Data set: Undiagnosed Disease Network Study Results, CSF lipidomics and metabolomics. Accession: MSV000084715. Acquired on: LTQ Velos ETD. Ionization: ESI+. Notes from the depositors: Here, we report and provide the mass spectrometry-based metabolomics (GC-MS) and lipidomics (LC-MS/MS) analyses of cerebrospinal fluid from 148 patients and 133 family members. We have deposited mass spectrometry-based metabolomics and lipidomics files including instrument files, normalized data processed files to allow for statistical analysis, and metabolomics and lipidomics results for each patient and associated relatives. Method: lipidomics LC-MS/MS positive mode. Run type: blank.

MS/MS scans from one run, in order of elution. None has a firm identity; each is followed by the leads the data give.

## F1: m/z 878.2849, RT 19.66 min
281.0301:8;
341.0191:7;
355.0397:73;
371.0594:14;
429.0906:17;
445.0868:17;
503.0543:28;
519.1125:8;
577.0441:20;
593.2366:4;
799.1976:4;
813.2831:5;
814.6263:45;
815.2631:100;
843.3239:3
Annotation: Likely siloxane background ion. This scan alone may not settle the call.

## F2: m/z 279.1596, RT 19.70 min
149.0238:100 C8H5O3+ loss of C8H18O;
279.1570:4 C16H23O4+ (precursor)
Annotation: Likely formula C16H22O4 ([M+H]+, ion C16H23O4+). Likely class: Benzene and substituted derivatives.
Possible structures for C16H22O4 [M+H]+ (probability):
- Octyl hydrogen phthalate, CCCCCCCCOC(=O)c1ccccc1C(=O)O 0.25
- Diisobutyl phthalate, CC(C)COC(=O)c1ccccc1C(=O)OCC(C)C 0.06
- Dibutyl phthalate, CCCCOC(=O)c1ccccc1C(=O)OCCCC 0.05
- none of these 0.64

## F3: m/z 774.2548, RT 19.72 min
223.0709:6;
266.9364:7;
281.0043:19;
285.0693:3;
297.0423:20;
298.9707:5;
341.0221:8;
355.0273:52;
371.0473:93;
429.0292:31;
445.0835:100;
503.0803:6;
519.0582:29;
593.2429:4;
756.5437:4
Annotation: Likely siloxane background ion. This scan alone may not settle the call.

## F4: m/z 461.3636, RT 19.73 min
149.0237:100 C8H5O3+
Annotation: Likely formula C29H48O4 ([M+H]+, ion C29H49O4+). Likely class: Benzene and substituted derivatives.
Possible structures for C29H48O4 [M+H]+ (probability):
- 1-O-decyl 2-O-undecyl benzene-1,2-dicarboxylate, CCCCCCCCCCCOC(=O)c1ccccc1C(=O)OCCCCCCCCCC 0.16
- 2-henicosoxycarbonylbenzoic acid, CCCCCCCCCCCCCCCCCCCCCOC(=O)c1ccccc1C(=O)O 0.10
- 2-O-heptan-2-yl 1-O-tetradecyl benzene-1,2-dicarboxylate, CCCCCCCCCCCCCCOC(=O)c1ccccc1C(=O)OC(C)CCCCC 0.03
- none of these 0.71

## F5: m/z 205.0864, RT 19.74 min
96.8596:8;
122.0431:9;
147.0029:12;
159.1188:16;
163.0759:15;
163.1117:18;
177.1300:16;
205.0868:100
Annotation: Tentative composition C12H13O3+. This scan alone may not settle the call.

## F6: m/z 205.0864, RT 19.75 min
131.0391:4;
145.0152:10;
149.0594:100 C9H9O2+ loss of C3H4O;
159.1785:6;
161.1851:3;
163.1353:7;
164.0601:12;
187.1386:19
Annotation: Tentative composition C12H13O3+. This scan alone may not settle the call.
Possible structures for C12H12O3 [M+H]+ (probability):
- 4-ethyl-7-methoxycoumarin, CCc1cc(=O)oc2cc(OC)ccc12 0.26
- none of these 0.74

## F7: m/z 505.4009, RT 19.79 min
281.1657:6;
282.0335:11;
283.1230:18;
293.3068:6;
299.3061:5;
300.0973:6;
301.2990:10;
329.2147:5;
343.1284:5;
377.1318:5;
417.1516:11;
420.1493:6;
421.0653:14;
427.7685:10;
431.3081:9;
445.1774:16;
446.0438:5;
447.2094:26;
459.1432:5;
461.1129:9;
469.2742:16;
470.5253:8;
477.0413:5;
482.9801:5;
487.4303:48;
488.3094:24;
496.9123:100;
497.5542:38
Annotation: Tentative composition C30H53N2O4+. This scan alone may not settle the call.

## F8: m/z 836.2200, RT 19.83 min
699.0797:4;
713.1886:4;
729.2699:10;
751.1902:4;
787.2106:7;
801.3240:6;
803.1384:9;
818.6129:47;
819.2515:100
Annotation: Likely siloxane background ion. This scan alone may not settle the call.

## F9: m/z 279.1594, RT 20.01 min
149.0237:100 C8H5O3+ loss of C8H18O;
279.1561:6
Annotation: Likely formula C16H22O4 ([M+H]+, ion C16H23O4+).
Possible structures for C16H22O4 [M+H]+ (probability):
- Diisobutyl phthalate, CC(C)COC(=O)c1ccccc1C(=O)OCC(C)C 0.26
- Dibutyl phthalate, CCCCOC(=O)c1ccccc1C(=O)OCCCC 0.06
- Octyl hydrogen phthalate, CCCCCCCCOC(=O)c1ccccc1C(=O)O 0.05
- none of these 0.63

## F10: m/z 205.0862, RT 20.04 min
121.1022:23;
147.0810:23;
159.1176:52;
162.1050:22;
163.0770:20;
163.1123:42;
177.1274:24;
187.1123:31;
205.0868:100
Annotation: Tentative composition C12H13O3+. This scan alone may not settle the call.

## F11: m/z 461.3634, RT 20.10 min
149.0237:100 C8H5O3+;
167.0350:4 C8H7O4+
Annotation: Likely formula C29H48O4 ([M+H]+, ion C29H49O4+). Likely class: Benzene and substituted derivatives.
Possible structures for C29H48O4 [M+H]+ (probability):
- 1-O-decyl 2-O-undecyl benzene-1,2-dicarboxylate, CCCCCCCCCCCOC(=O)c1ccccc1C(=O)OCCCCCCCCCC 0.23
- 2-henicosoxycarbonylbenzoic acid, CCCCCCCCCCCCCCCCCCCCCOC(=O)c1ccccc1C(=O)O 0.11
- none of these 0.66

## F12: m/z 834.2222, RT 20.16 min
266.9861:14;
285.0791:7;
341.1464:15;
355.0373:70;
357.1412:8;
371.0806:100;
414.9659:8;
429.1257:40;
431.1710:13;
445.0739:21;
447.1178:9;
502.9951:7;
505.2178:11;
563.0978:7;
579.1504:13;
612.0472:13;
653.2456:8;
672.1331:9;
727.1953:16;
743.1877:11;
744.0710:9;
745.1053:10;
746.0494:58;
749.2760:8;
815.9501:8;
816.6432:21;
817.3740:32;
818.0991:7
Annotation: Likely siloxane background ion. This scan alone may not settle the call.

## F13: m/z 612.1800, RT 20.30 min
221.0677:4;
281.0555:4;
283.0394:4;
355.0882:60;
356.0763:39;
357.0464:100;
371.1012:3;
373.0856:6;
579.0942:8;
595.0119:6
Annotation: Likely siloxane background ion. This scan alone may not settle the call.

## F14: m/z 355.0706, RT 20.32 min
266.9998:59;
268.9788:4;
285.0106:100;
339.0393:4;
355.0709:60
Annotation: Likely siloxane background ion.

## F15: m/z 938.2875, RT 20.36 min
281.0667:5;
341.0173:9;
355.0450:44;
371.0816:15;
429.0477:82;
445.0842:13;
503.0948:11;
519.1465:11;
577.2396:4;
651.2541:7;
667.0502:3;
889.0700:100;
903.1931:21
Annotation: Likely siloxane background ion. This scan alone may not settle the call.

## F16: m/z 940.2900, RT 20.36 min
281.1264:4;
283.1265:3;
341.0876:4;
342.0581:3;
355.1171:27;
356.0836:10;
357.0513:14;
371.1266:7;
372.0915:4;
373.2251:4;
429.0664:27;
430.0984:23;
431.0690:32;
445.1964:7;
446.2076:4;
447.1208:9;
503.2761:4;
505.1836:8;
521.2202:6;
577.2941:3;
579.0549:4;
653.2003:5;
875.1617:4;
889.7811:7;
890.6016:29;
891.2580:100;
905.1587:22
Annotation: Likely siloxane background ion. This scan alone may not settle the call.

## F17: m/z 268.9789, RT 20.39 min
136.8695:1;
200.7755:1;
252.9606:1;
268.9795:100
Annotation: Likely inorganic or metal-containing ion. This scan alone may not settle the call.

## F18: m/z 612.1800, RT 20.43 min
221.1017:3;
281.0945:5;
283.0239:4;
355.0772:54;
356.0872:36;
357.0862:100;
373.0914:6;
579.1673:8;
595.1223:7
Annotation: Likely siloxane background ion. This scan alone may not settle the call.

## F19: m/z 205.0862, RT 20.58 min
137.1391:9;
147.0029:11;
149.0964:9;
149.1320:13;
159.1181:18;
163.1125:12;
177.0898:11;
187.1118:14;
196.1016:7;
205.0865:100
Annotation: Tentative composition C12H13O3+. This scan alone may not settle the call.
